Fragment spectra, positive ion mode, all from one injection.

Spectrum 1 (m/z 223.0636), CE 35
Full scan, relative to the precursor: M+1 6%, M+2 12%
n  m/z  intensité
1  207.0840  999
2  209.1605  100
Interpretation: Likely siloxane background ion. A better scan would help confirm this. (p = 0.93). Elutes at 2246 s.

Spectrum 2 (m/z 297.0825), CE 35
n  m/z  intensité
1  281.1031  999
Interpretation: Likely siloxane background ion. A better scan would help confirm this. (p = 0.93). Elutes at 2136 s.

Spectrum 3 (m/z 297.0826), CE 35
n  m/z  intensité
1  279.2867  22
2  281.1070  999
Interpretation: Likely siloxane background ion. A better scan would help confirm this. (p = 0.93). Elutes at 2298 s.

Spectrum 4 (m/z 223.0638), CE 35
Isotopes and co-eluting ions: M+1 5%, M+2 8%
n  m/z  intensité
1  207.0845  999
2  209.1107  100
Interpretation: Likely siloxane background ion. A better scan would help confirm this. (p = 0.93). Elutes at 2239 s.

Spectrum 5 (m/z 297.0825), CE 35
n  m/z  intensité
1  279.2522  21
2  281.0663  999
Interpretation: Likely siloxane background ion. A better scan would help confirm this. (p = 0.93). Elutes at 2075 s.

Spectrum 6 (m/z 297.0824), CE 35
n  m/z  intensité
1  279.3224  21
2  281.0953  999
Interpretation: Likely siloxane background ion. A better scan would help confirm this. (p = 0.93). Elutes at 2134 s.

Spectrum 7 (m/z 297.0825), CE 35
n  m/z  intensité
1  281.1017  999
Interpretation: Likely siloxane background ion. A better scan would help confirm this. (p = 0.93). Elutes at 2242 s.

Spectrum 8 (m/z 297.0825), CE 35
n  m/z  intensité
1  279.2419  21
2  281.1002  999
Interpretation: Likely siloxane background ion. A better scan would help confirm this. (p = 0.93). Elutes at 2115 s.

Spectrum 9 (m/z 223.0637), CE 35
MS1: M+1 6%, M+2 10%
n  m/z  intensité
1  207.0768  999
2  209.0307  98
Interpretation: Likely siloxane background ion. A better scan would help confirm this. (p = 0.93). Elutes at 2248 s.

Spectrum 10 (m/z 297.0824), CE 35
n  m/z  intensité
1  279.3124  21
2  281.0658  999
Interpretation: Likely siloxane background ion. A better scan would help confirm this. (p = 0.93). Elutes at 2112 s.

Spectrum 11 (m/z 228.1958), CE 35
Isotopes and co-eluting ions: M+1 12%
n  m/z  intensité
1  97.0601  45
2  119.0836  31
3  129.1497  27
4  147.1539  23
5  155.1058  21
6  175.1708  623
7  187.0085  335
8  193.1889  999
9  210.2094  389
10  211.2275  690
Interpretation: Ion formula probably C13H26NO2+. A better scan would help confirm this. Some main peaks are unassigned, so the spectrum may be mixed. Elutes at 2139 s.

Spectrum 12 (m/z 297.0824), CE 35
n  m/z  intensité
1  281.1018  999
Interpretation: Likely siloxane background ion. A better scan would help confirm this. (p = 0.93). Elutes at 2147 s.

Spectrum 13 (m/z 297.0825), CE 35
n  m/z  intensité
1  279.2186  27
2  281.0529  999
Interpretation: Likely siloxane background ion. A better scan would help confirm this. (p = 0.93). Elutes at 2152 s.

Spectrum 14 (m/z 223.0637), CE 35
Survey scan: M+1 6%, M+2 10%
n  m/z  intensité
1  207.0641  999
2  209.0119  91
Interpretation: Likely siloxane background ion. A better scan would help confirm this. (p = 0.93). Elutes at 2234 s.

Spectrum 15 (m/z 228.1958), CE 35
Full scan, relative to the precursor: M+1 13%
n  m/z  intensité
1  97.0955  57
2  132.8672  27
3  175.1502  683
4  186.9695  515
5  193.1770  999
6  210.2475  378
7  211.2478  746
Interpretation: Ion formula probably C13H26NO2+. A better scan would help confirm this. Some main peaks are unassigned, so the spectrum may be mixed. Elutes at 2145 s.

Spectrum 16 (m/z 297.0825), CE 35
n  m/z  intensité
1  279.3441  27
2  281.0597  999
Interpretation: Likely siloxane background ion. A better scan would help confirm this. (p = 0.93). Elutes at 2177 s.

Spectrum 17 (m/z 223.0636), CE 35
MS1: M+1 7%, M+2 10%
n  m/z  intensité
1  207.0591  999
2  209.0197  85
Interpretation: Likely siloxane background ion. A better scan would help confirm this. (p = 0.93). Elutes at 2251 s.

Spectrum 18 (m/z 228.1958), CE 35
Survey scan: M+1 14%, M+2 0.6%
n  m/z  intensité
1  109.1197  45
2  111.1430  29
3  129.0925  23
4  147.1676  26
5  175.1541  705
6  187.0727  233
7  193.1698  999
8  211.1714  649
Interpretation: Ion formula C13H26NO2+; adduct and structure open. A better scan would help confirm this. Some main peaks are unassigned, so the spectrum may be mixed. Elutes at 2135 s.

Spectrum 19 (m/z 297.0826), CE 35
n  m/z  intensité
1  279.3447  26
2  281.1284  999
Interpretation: Likely siloxane background ion. A better scan would help confirm this. (p = 0.93). Elutes at 2295 s.

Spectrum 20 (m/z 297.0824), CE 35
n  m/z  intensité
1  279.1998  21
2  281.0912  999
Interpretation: Likely siloxane background ion. A better scan would help confirm this. (p = 0.93). Elutes at 2105 s.

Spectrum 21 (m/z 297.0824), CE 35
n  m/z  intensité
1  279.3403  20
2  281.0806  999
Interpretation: Likely siloxane background ion. A better scan would help confirm this. (p = 0.93). Elutes at 2246 s.

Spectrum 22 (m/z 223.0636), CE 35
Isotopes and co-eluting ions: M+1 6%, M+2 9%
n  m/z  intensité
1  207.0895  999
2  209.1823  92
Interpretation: Likely siloxane background ion. A better scan would help confirm this. (p = 0.93). Elutes at 2254 s.

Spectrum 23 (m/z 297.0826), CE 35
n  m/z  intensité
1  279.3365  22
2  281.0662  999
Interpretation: Likely siloxane background ion. A better scan would help confirm this. (p = 0.93). Elutes at 2172 s.

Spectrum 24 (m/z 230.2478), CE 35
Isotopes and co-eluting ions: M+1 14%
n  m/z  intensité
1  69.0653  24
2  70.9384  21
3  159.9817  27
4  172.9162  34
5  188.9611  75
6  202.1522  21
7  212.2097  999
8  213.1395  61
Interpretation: Ion formula probably C14H32NO+. Some main peaks are unassigned, so the spectrum may be mixed. Elutes at 2111 s.

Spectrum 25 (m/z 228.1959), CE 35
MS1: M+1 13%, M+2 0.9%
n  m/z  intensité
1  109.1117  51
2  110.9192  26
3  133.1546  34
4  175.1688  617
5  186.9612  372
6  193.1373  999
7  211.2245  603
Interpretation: Ion formula probably C13H26NO2+. A better scan would help confirm this. Some main peaks are unassigned, so the spectrum may be mixed. Elutes at 2142 s.

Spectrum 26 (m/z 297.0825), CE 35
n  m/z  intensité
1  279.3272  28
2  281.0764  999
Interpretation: Likely siloxane background ion. A better scan would help confirm this. (p = 0.93). Elutes at 2303 s.

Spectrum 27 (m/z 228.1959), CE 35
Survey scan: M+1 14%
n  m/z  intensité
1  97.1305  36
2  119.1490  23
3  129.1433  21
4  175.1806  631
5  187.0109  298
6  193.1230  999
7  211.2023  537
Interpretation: Ion formula probably C13H26NO2+. A better scan would help confirm this. Some main peaks are unassigned, so the spectrum may be mixed. Elutes at 2137 s.

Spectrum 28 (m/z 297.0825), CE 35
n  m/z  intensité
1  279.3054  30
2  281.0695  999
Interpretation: Likely siloxane background ion. A better scan would help confirm this. (p = 0.93). Elutes at 2160 s.

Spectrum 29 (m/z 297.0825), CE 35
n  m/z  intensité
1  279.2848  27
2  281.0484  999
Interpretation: Likely siloxane background ion. A better scan would help confirm this. (p = 0.93). Elutes at 2180 s.

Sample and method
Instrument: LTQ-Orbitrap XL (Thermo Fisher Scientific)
This injection: blank or medium control
Title: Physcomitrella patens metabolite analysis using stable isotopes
